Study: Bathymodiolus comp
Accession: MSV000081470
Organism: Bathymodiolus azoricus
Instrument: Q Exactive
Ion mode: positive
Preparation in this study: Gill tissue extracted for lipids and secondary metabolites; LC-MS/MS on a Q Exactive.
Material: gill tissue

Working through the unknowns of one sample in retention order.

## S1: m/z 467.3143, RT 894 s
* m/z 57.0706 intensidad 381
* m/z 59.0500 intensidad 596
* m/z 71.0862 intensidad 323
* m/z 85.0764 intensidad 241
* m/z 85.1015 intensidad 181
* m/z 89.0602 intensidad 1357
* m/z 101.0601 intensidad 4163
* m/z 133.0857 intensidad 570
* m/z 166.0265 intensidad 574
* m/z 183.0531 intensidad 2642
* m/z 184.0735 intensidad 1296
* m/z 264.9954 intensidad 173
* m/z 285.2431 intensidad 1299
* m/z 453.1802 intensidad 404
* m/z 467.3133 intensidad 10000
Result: Fragments with one fitting formula: 101.0601 C5H9O2+, 89.0602 C4H9O2+, 85.0764 C4H9N2+, 71.0862 C5H11+, 57.0706 C4H9+. Commonly read as 89.0602 (polyethylene glycol unit), though other structures fit.

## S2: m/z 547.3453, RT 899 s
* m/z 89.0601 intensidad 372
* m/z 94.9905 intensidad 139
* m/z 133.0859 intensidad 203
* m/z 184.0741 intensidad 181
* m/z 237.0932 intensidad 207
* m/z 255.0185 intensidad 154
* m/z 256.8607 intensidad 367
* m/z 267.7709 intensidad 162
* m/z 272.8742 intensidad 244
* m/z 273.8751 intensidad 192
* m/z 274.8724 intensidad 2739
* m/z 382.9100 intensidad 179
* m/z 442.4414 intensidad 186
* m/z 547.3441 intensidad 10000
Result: Tentative composition C26H52NaO10+. Another ion of the same compound would help confirm this.

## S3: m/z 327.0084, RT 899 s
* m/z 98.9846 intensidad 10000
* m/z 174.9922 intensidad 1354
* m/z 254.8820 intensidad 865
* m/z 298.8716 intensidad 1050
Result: Tentative composition C9H19Cl3O4P+.

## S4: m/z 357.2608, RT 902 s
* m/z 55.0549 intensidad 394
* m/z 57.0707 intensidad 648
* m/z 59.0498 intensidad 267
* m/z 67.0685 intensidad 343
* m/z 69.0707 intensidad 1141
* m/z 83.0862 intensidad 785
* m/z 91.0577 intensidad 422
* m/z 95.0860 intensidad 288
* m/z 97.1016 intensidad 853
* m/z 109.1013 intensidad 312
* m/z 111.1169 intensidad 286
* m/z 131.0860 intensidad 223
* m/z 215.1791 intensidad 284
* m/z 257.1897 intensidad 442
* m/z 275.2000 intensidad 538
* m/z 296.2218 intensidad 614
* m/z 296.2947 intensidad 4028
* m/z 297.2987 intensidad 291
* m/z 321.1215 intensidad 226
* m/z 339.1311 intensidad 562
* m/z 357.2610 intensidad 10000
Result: Fragments with one fitting formula: 131.0860 C10H11+, 111.1169 C8H15+, 109.1013 C8H13+, 97.1016 C7H13+, 95.0860 C7H11+, 83.0862 C6H11+, 69.0707 C5H9+, 59.0498 C3H7O+, 55.0549 C4H7+.

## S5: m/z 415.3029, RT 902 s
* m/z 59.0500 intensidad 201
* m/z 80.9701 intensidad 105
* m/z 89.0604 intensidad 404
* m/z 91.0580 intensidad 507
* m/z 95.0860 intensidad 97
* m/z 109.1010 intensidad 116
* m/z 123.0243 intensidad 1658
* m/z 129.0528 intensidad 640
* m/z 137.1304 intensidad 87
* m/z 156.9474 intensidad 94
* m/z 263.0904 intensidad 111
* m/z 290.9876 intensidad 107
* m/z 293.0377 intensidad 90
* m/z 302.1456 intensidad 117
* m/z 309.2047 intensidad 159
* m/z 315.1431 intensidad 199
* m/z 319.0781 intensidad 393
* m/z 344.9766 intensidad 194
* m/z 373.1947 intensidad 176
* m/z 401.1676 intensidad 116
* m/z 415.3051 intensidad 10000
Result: Fragments with one fitting formula: 109.1010 C8H13+, 95.0860 C7H11+, 89.0604 C4H9O2+. Commonly read as 89.0604 (polyethylene glycol unit), though other structures fit.

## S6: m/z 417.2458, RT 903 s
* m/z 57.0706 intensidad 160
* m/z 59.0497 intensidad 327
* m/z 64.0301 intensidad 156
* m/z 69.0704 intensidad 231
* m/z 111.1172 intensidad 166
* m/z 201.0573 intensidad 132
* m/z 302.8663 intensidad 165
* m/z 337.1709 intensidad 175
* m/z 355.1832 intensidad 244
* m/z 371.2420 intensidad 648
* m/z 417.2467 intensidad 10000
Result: Neutral losses: CH2O2 to 371.2420. Fragments with one fitting formula: 111.1172 C8H15+, 69.0704 C5H9+, 59.0497 C3H7O+, 57.0706 C4H9+.

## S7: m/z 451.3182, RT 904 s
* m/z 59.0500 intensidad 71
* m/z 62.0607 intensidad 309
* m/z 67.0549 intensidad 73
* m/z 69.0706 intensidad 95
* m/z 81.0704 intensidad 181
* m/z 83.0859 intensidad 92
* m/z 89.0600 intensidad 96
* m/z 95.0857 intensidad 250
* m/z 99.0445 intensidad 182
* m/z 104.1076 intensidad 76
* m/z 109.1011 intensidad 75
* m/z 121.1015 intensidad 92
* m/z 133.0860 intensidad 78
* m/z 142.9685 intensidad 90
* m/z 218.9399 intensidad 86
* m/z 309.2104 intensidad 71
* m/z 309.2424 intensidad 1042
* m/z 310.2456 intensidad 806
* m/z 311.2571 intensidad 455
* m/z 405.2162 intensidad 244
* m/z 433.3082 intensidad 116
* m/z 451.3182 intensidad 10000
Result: Neutral losses: H2O to 433.3082. Fragments with one fitting formula: 133.0860 C6H13O3+, 121.1015 C9H13+, 109.1011 C8H13+, 104.1076 C5H14NO+, 99.0445 C5H7O2+, 95.0857 C7H11+, 89.0600 C4H9O2+, 83.0859 C6H11+, 81.0704 C6H9+, 69.0706 C5H9+, 67.0549 C5H7+, 62.0607 C2H8NO+.

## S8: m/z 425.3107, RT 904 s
* m/z 57.0343 intensidad 667 "C3H5O+"
* m/z 57.0706 intensidad 523 "C4H9+"
* m/z 59.0499 intensidad 10000 "C3H7O+"
* m/z 66.9165 intensidad 660
* m/z 69.0705 intensidad 781 "C5H9+"
* m/z 83.0861 intensidad 612 "C6H11+"
* m/z 97.1015 intensidad 723 "C7H13+"
* m/z 101.0600 intensidad 1494 "C5H9O2+"
* m/z 111.1170 intensidad 478 "C8H15+"
* m/z 117.0912 intensidad 2264 "C6H13O2+"
* m/z 281.1352 intensidad 765
* m/z 365.1933 intensidad 2910
Result: [M+H]+ of C21H44O8; probably PPG (7), CC(O)COC(C)COC(C)COC(C)COC(C)COC(C)COC(C)CO or a near isomer. Class: Organooxygen compounds. Estimated probability 0.89.
Chance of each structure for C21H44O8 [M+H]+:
  PPG (7), CC(O)COC(C)COC(C)COC(C)COC(C)COC(C)COC(C)CO 0.26
  CC(O)COCC(C)OCC(C)OCC(C)OCC(C)OCC(C)OCC(C)O 0.06
  something else 0.68

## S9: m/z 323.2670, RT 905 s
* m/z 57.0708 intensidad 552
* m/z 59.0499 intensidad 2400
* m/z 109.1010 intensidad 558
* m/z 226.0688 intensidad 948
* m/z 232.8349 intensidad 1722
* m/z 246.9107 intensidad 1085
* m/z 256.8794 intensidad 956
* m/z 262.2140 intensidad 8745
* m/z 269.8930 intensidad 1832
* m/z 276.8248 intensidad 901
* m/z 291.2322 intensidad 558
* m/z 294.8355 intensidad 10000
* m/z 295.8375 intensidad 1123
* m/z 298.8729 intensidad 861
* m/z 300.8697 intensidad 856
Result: Fragments with one fitting formula: 109.1010 C8H13+, 59.0499 C3H7O+.

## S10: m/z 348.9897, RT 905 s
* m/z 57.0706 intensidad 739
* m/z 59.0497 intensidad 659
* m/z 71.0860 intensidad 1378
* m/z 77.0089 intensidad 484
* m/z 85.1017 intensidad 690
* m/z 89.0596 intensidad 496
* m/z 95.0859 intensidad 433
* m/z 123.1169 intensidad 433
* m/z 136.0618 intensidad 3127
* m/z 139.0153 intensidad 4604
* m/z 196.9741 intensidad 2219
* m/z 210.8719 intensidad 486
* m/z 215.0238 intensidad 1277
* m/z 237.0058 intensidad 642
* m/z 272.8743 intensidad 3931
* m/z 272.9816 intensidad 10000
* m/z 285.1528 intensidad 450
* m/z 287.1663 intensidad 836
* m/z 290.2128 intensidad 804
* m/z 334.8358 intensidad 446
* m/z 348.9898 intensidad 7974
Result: The ion is C9H18Cl3NaO4P+.

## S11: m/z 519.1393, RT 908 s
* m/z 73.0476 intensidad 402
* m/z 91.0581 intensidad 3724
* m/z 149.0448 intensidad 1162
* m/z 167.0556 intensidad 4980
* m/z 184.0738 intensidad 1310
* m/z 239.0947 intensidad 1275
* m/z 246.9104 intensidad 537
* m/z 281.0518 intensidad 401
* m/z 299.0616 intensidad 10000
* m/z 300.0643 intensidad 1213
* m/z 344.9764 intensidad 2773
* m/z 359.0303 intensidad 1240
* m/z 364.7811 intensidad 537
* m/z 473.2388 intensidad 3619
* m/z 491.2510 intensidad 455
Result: Likely siloxane background ion. Estimated probability 0.95.

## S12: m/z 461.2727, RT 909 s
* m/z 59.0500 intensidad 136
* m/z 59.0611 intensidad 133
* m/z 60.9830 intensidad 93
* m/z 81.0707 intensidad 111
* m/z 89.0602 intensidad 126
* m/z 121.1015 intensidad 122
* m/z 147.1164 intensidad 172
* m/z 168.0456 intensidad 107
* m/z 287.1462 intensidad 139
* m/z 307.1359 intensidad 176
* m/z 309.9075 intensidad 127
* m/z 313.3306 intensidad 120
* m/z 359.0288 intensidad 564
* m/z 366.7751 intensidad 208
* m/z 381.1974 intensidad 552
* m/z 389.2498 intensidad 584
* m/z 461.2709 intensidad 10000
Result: Likely siloxane background ion. A better scan would help confirm this. Estimated probability 0.93.

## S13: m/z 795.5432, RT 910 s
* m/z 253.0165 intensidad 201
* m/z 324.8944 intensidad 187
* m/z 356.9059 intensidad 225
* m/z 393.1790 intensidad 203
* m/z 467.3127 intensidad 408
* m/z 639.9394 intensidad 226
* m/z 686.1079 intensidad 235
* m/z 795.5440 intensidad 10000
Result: Tentative composition C39H80NaO14+. Another ion of the same compound would help confirm this.

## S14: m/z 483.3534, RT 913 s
* m/z 57.0345 intensidad 978 "C3H5O+"
* m/z 59.0500 intensidad 10000 "C3H7O+"
* m/z 67.0379 intensidad 819
* m/z 89.0601 intensidad 827 "C4H9O2+"
* m/z 101.0601 intensidad 1648 "C5H9O2+"
* m/z 117.0914 intensidad 2197 "C6H13O2+"
* m/z 133.0860 intensidad 615 "C6H13O3+"
* m/z 483.3467 intensidad 1316
Result: Tentatively PPG (8), CC(O)COC(C)COC(C)COC(C)COC(C)COC(C)COC(C)COC(C)CO (C24H50O9, [M+H]+). Class: Organooxygen compounds. Estimated probability 0.57.
Chance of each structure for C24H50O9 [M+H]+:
  PPG (8), CC(O)COC(C)COC(C)COC(C)COC(C)COC(C)COC(C)COC(C)CO 0.57
  something else 0.43

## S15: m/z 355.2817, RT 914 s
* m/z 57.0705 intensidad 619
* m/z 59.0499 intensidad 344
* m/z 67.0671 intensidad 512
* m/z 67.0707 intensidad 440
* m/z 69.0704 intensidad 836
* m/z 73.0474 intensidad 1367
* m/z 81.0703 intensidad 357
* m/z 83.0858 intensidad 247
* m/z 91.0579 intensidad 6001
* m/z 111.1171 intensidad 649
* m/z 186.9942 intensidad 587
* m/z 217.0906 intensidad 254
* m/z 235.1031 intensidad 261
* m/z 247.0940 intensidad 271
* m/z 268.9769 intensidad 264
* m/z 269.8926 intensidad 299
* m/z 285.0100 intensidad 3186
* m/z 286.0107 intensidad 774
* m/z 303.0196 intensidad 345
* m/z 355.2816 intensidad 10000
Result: Fragments with one fitting formula: 111.1171 C8H15+, 81.0703 C6H9+, 69.0704 C5H9+, 59.0499 C3H7O+, 57.0705 C4H9+.

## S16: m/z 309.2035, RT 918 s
* m/z 57.0343 intensidad 525 "C3H5O+"
* m/z 59.0499 intensidad 4717 "C3H7O+"
* m/z 69.0704 intensidad 238 "C5H9+"
* m/z 81.0701 intensidad 245 "C6H9+"
* m/z 95.0858 intensidad 307 "C7H11+"
* m/z 107.0493 intensidad 536 "C7H7O+"
* m/z 111.0419 intensidad 435 "C4H8NaO2+ (C12H22O2 lost)"
* m/z 111.1171 intensidad 320 "C8H15+ (C8H15NaO4 lost)"
* m/z 117.0912 intensidad 699 "C6H13O2+ (C10H17NaO2 lost)"
* m/z 149.0596 intensidad 307
* m/z 181.0858 intensidad 648
* m/z 221.1508 intensidad 562 "C12H22NaO2+ (C4H8O2 lost)"
* m/z 294.8358 intensidad 289
* m/z 309.2035 intensidad 10000 "C16H30NaO4+ precursor"
Result: Tentatively 2,2,4-Trimethyl-1,3-pentadienol diisobutyrate, CC(C)C(=O)OCC(C)(C)C(OC(=O)C(C)C)C(C)C (C16H30O4, [M+Na]+). Estimated probability 0.52.
Chance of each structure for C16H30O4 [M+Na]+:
  2,2,4-Trimethyl-1,3-pentadienol diisobutyrate, CC(C)C(=O)OCC(C)(C)C(OC(=O)C(C)C)C(C)C 0.52
  something else 0.48

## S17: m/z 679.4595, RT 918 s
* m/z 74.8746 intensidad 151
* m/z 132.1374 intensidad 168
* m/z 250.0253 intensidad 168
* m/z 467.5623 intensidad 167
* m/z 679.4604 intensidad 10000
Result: The ion is C33H68NaO12+. Another ion of the same compound would help confirm this.

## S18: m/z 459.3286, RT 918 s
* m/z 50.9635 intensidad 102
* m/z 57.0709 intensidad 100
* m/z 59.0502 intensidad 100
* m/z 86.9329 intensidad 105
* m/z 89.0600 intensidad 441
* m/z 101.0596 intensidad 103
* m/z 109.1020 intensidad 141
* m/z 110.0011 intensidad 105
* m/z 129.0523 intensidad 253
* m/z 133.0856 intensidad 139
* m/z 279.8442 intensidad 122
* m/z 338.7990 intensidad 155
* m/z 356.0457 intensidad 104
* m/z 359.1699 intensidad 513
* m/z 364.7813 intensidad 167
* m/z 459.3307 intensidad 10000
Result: Tentative composition C23H48NaO7+.

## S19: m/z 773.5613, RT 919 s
* m/z 57.0343 intensidad 409 "C3H5O+"
* m/z 59.0499 intensidad 10000 "C3H7O+"
* m/z 117.0913 intensidad 1614 "C6H13O2+"
Result: [M+H]+ of C39H80O14, probably CC(O)COC(C)COC(C)COC(C)COC(C)COC(C)COC(C)COC(C)COC(C)COC(C)COC(C)COC(C)COC(C)CO. Class: Organooxygen compounds. Estimated probability 0.77.
Chance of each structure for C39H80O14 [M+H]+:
  CC(O)COC(C)COC(C)COC(C)COC(C)COC(C)COC(C)COC(C)COC(C)COC(C)COC(C)COC(C)COC(C)CO 0.77
  something else 0.23

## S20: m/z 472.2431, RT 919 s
* m/z 120.9663 intensidad 1475
* m/z 145.9981 intensidad 570 "C2H6NNaO3P+"
* m/z 195.0035 intensidad 873 "C3H9NaO6P+"
* m/z 309.2425 intensidad 2142 "C19H33O3+ (C2H7NNaO4P lost)"
* m/z 349.2361 intensidad 535 "C19H34NaO4+ (C2H6NO3P lost)"
* m/z 411.1899 intensidad 1824
* m/z 429.2011 intensidad 10000 "C19H35NaO7P+ (C2H5N lost)"
* m/z 430.2046 intensidad 1390
* m/z 472.2469 intensidad 560 "C21H40NNaO7P+ precursor"
Result: Tentatively the lipid LPE 16:2 (C21H40NO7P, [M+Na]+). Estimated probability 0.57.

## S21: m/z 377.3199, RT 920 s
* m/z 69.0705 intensidad 2131 "C5H9+"
* m/z 81.0706 intensidad 2930 "C6H9+"
* m/z 95.0861 intensidad 2491 "C7H11+"
* m/z 107.0861 intensidad 2365 "C8H11+"
* m/z 109.1012 intensidad 2844 "C8H13+"
* m/z 121.1012 intensidad 2920 "C9H13+"
* m/z 123.1170 intensidad 1597 "C9H15+"
* m/z 145.1011 intensidad 2030 "C11H13+"
* m/z 147.1167 intensidad 2047 "C11H15+"
* m/z 149.1328 intensidad 1687 "C11H17+"
* m/z 151.1483 intensidad 1632 "C11H19+"
* m/z 159.1167 intensidad 2406 "C12H15+"
* m/z 161.1329 intensidad 1943 "C12H17+"
* m/z 163.1483 intensidad 2091 "C12H19+"
* m/z 171.1167 intensidad 2617 "C13H15+"
* m/z 173.1327 intensidad 3181 "C13H17+"
* m/z 199.1484 intensidad 1689 "C15H19+ (C13H22 lost)"
* m/z 213.1631 intensidad 2600
* m/z 225.1637 intensidad 1844 "C17H21+ (C11H20 lost)"
* m/z 253.1955 intensidad 1398 "C19H25+ (C9H16 lost)"
* m/z 336.8022 intensidad 2350
* m/z 377.3191 intensidad 10000 "C28H41+ precursor"
Result: Tentative composition C28H41+. Estimated probability 0.68.
Chance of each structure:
  25-hydroxyvitamin D2, C=C1CCC(O)CC1=CC=C1CCCC2(C)C1CCC2C(C)C=CC(C)C(C)(C)O as [M+H-2H2O]+ 0.09
  Cc1cccc2c1CCC1(C)C2CC=C2C3CC(C)(C)CCC3(C)CCC21C as [M+H]+ 0.05
  C#CC(C=CCC(C)C)C1CCC2C(=CC=C3CCCCC3=C)CCCC21C as [M+H]+ 0.04
  something else 0.82

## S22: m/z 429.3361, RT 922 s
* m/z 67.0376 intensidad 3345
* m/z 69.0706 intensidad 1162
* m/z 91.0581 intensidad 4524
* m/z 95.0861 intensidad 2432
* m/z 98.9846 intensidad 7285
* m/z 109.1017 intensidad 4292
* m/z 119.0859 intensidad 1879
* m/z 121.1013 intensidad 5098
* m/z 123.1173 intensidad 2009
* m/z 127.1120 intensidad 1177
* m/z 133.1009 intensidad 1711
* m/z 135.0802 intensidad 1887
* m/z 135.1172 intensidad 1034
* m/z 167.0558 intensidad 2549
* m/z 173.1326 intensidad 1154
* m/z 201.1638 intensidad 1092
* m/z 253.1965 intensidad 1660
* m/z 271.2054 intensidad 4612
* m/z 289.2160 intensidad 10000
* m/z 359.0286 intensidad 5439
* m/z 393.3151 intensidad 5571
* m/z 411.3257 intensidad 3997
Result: Fragments with one fitting formula: 173.1326 C13H17+, 135.1172 C10H15+, 127.1120 C8H15O+, 123.1173 C9H15+, 121.1013 C9H13+, 119.0859 C9H11+, 109.1017 C8H13+, 95.0861 C7H11+, 69.0706 C5H9+.
